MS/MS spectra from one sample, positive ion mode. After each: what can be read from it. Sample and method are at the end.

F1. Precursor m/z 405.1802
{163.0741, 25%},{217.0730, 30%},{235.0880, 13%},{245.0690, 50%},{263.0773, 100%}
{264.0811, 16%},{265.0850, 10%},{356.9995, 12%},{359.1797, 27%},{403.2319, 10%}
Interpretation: Ion formula probably C24H25N2O4+. This scan alone may not settle the call. tR 1.5 min.

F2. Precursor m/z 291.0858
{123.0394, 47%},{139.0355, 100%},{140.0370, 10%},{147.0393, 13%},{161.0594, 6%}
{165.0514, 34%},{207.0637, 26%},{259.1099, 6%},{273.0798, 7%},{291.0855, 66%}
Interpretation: Composition C15H15O6+; not identified further. This scan alone may not settle the call. Some main peaks are unassigned, so the spectrum may be mixed. tR 2.1 min.

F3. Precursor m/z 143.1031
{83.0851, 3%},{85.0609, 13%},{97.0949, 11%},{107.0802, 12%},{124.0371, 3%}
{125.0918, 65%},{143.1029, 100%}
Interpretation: Ion formula probably C6H16NaO2+. Another ion of the same compound would help confirm this. tR 1.5 min.
Peak assignments: 83.0851 C6H11+ loss of H5NaO2; 125.0918 C6H14NaO+ loss of H2O; 143.1029 C6H16NaO2+ precursor

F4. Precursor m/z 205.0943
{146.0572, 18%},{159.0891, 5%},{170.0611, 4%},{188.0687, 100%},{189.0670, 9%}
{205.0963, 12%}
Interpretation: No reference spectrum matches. Tentative formulas, best first: C9H12F3N2+ (score 0.29, explains 32%). tR 1.3 min.

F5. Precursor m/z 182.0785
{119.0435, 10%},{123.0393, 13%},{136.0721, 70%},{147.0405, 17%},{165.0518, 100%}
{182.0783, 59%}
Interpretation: Ion formula probably C7H13NNaO3+. This scan alone may not settle the call. tR 0.4 min.
Peak assignments: 136.0721 C6H11NNaO+ loss of CH2O2; 165.0518 C7H10NaO3+ loss of NH3; 182.0783 C7H13NNaO3+ precursor

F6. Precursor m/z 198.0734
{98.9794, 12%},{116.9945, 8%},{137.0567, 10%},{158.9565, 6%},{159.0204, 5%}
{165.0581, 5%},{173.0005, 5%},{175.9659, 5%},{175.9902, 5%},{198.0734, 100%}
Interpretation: Ion formula probably C7H13NNaO4+. This scan alone may not settle the call. tR 0.5 min.

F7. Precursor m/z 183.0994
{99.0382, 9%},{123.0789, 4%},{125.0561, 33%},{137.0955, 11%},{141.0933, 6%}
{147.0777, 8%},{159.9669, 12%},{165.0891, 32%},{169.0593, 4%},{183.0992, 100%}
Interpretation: Ion formula probably C10H15O3+. tR 2.1 min.

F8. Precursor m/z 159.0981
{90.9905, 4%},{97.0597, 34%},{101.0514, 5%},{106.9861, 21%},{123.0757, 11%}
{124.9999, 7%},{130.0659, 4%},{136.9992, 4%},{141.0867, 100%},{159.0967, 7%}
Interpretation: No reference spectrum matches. No formula scored well. Losses from the precursor: H2O to 141.0867, 2 H2O to 123.0757. tR 1.8 min.

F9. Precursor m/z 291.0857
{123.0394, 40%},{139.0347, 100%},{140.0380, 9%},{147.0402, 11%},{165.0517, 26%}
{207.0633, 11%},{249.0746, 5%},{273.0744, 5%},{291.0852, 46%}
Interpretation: Composition C15H15O6+; not identified further. This scan alone may not settle the call. Some main peaks are unassigned, so the spectrum may be mixed. tR 2.1 min.

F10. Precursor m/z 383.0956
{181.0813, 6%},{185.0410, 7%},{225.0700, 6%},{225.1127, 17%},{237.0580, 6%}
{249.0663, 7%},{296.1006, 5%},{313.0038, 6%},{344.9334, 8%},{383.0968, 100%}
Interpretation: Ion formula probably C15H20NaO10+. This scan alone may not settle the call. tR 1.8 min.

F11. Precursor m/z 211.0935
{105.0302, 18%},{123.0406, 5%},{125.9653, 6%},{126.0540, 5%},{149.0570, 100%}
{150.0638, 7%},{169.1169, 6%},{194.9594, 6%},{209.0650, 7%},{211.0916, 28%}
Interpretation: Ion formula probably C9H16NaO4+. This scan alone may not settle the call. tR 0.9 min.
Peak assignments: 105.0302 C5H6NaO+ loss of C4H10O3; 123.0406 C5H8NaO2+ loss of C4H8O2; 149.0570 C7H10NaO2+ loss of C2H6O2; 211.0916 C9H16NaO4+ precursor

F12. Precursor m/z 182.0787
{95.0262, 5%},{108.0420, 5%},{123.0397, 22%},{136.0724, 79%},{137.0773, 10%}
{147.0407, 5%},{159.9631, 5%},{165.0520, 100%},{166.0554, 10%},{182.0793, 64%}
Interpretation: Ion formula probably C7H13NNaO3+. This scan alone may not settle the call. tR 0.4 min.
Peak assignments: 108.0420 C4H7NNaO+ loss of C3H6O2; 123.0397 C5H8NaO2+ loss of C2H5NO; 136.0724 C6H11NNaO+ loss of CH2O2; 165.0520 C7H10NaO3+ loss of NH3; 182.0793 C7H13NNaO3+ precursor

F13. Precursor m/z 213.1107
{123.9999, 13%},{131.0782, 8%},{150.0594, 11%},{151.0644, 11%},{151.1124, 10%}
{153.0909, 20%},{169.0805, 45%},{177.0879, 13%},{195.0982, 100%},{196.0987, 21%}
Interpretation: Ion formula probably C11H17O4+. This scan alone may not settle the call. tR 2.0 min.

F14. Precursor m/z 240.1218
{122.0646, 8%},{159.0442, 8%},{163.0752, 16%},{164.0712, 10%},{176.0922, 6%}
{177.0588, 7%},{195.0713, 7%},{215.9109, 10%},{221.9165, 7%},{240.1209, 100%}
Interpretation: Composition C10H19NNaO4+; not identified further. Another ion of the same compound would help confirm this. tR 0.4 min.

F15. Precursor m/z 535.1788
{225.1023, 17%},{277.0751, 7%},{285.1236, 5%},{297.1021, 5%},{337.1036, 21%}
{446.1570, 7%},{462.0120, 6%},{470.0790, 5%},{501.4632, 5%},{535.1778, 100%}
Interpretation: Ion formula probably C25H26F3N4O6+. This scan alone may not settle the call. tR 2.0 min.
Peak assignments: 446.1570 C24H23F3NO4+ loss of CH3N3O2; 535.1778 C25H26F3N4O6+ precursor

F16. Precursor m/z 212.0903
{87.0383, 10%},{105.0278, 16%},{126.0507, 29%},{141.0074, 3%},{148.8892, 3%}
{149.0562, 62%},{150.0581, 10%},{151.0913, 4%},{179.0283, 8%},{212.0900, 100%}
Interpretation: Ion C10H14NO4+, likely [M+NH4]+ of C10H10O4; structure open. Some main peaks are unassigned, so the spectrum may be mixed. tR 0.5 min.

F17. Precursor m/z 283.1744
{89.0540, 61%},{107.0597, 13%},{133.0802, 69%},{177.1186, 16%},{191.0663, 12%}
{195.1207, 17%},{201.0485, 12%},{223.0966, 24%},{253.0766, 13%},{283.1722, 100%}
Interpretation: Composition C12H27O7+; not identified further. This scan alone may not settle the call. tR 2.2 min.

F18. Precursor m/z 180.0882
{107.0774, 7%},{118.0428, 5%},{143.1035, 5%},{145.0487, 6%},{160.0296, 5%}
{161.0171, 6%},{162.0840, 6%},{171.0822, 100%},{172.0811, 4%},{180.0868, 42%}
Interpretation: Composition C6H14NO5+; not identified further. May be an in-source fragment. Some main peaks are unassigned, so the spectrum may be mixed. tR 1.5 min.

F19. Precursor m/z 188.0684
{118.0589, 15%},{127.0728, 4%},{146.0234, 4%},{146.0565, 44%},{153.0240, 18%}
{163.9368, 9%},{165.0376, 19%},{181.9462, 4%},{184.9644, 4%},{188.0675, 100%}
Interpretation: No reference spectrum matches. No formula scored well. Losses from the precursor: C2H2O to 146.0565. tR 1.3 min.

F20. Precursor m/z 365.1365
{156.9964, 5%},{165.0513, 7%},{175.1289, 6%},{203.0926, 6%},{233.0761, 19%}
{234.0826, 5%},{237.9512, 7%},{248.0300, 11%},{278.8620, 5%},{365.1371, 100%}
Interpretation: Composition C20H22NaO5+; not identified further. Another ion of the same compound would help confirm this. tR 1.0 min.

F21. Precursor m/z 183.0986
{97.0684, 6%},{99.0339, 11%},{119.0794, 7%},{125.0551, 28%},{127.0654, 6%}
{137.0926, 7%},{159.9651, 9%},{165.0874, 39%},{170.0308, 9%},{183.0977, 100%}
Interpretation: Ion formula probably C8H16NaO3+. Another ion of the same compound would help confirm this. tR 2.1 min.

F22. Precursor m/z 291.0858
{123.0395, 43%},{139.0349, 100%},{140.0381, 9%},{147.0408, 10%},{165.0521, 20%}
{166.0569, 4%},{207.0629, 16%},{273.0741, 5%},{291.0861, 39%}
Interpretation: Composition C15H15O6+; not identified further. This scan alone may not settle the call. Some main peaks are unassigned, so the spectrum may be mixed. tR 2.1 min.

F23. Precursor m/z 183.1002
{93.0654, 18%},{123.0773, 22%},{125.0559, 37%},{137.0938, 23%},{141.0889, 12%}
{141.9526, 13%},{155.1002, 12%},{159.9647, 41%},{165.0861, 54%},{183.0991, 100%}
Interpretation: Composition C10H15O3+; not identified further. This scan alone may not settle the call. tR 2.1 min.

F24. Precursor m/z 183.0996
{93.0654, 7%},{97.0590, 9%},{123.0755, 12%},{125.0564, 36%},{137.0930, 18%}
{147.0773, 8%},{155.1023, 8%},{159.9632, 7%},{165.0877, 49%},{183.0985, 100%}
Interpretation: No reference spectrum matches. Tentative formulas, best first: C8H16NaO3+ (score 0.10, explains 49%). Losses from the precursor: H2O to 165.0877, 2 H2O to 147.0773, CH2O2 to 137.0930. tR 2.1 min.

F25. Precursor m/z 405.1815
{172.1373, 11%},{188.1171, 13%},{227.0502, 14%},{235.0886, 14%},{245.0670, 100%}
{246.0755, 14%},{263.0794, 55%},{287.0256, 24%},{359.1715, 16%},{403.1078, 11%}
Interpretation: Ion formula probably C24H25N2O4+. This scan alone may not settle the call. tR 1.5 min.
Peak assignments: 246.0755 C13H12NO4+ loss of C11H13N; 263.0794 C16H11N2O2+ loss of C8H14O2; 359.1715 C23H23N2O2+ loss of CH2O2

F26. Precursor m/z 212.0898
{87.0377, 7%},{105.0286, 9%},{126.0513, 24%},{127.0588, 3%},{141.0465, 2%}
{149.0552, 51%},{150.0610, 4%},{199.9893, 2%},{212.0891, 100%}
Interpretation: Ion formula probably C10H14NO4+. This scan alone may not settle the call. tR 0.5 min.

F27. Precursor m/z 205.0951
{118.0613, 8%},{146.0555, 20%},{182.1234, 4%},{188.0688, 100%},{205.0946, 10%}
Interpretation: Composition C11H13N2O2+; not identified further. This scan alone may not settle the call. tR 1.3 min.
Peak assignments: 188.0688 C11H10NO2+ loss of NH3; 205.0946 C11H13N2O2+ precursor
Possible structures for C11H12N2O2 [M+H]+ (probability): Tryptophan, NC(Cc1c[nH]c2ccccc12)C(=O)O, p=14%; 2-(1H-indol-3-ylmethylamino)acetic acid, O=C(O)CNCc1c[nH]c2ccccc12, p=4%; other, p=82%

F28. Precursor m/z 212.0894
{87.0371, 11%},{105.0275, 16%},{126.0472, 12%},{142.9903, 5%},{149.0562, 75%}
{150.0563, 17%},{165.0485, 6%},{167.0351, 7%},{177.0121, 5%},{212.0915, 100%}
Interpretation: Ion C10H14NO4+, likely [M+NH4]+ of C10H10O4; structure open. tR 0.5 min.

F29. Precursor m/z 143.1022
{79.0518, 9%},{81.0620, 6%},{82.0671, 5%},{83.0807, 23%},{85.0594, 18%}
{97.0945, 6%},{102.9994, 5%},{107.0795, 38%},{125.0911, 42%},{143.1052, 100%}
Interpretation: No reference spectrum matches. No formula scored well. Losses from the precursor: H2O to 125.0911, 2 H2O to 107.0795, C2H4O2 to 83.0807. tR 1.4 min.

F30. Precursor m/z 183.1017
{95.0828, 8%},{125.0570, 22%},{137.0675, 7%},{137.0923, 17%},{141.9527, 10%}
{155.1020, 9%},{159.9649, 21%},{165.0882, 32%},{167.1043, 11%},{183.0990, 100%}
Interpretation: Composition C10H15O3+; not identified further. This scan alone may not settle the call. tR 2.1 min.

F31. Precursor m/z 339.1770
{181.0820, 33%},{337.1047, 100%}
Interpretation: Ion formula probably C16H28NaO6+. Some main peaks are unassigned, so the spectrum may be mixed. tR 1.7 min.

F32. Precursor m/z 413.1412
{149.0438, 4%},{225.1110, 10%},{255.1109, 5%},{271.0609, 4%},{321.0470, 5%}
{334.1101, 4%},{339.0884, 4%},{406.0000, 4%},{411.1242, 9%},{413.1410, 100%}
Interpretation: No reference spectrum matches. No formula scored well. tR 1.8 min.

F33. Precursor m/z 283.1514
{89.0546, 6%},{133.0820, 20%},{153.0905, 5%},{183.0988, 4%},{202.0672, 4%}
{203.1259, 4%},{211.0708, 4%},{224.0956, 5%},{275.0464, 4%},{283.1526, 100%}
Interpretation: Ion formula probably C15H23O5+. This scan alone may not settle the call. tR 2.2 min.

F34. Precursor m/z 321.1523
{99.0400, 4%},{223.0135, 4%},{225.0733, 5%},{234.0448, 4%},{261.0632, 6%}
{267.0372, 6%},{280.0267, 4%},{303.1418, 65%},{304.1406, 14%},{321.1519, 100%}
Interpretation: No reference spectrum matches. No formula scored well. Losses from the precursor: H2O to 303.1418. tR 2.1 min.

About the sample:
Organism: Homo sapiens
Instrument: maXis
Study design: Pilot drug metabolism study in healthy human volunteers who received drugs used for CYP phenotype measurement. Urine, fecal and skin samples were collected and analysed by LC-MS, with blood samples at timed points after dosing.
Sample metadata: clinical group: healthy; material: skin
Data set: DrugMetabolism
